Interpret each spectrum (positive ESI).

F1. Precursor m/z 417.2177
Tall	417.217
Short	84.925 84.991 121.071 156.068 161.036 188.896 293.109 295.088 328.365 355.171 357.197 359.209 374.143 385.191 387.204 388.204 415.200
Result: Losses from the precursor: CH4O to 385.191, C2H4O2 to 357.197. No confident formula. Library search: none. RT 4.0 min.

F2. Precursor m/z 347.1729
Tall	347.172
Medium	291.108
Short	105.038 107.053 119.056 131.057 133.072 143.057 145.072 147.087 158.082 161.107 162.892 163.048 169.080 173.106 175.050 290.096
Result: By mass alone: 161.107 C10H13N2+. No confident formula. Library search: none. RT 4.9 min.

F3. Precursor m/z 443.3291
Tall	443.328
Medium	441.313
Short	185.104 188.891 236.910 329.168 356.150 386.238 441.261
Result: Formula candidates: C25H48O4P+ 0.16. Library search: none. RT 6.0 min.

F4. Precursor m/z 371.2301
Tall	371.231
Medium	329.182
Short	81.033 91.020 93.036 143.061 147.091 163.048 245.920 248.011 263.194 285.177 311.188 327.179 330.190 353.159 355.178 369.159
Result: Losses from the precursor: C3H6 to 329.182. By mass alone: 147.091 C9H11N2+, 143.061 C9H7N2+. No confident formula. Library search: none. RT 3.4 min.

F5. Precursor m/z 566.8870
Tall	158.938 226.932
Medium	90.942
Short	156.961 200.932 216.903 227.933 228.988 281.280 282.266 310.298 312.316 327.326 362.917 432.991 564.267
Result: Likely inorganic or metal-containing ion. (p = 0.80). RT 11.2 min.

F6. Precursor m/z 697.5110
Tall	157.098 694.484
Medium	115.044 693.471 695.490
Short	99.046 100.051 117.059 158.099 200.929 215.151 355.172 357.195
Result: By mass alone: 157.098 C7H13N2O2+, 100.051 C3H6N3O+. No confident formula. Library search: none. RT 6.3 min.

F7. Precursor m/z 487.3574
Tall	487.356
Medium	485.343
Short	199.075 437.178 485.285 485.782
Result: Formula candidates: C34H47O2+ 0.44. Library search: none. RT 6.0 min.

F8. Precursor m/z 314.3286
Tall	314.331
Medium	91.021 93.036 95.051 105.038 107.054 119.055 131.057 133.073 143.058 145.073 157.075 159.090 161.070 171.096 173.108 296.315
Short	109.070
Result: No confident formula. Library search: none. RT 6.8 min.

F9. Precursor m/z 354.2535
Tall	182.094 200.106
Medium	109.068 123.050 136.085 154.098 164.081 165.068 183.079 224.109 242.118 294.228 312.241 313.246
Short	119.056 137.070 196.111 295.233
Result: By mass alone: 164.081 C8H10N3O+, 154.098 C7H12N3O+. No confident formula. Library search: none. RT 5.4 min.

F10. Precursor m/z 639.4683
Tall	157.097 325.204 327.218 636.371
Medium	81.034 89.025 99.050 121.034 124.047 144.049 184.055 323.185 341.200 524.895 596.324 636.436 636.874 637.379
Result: By mass alone: 157.097 C7H13N2O2+, 81.034 C5H5O+. No confident formula. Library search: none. RT 5.9 min.

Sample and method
Acquired on: maXis
Method: C18 reverse phase, ESI positive, maXis
Run type: blank
Title: Sarcophyton coral samples from Palau
Keywords: coral
Accession: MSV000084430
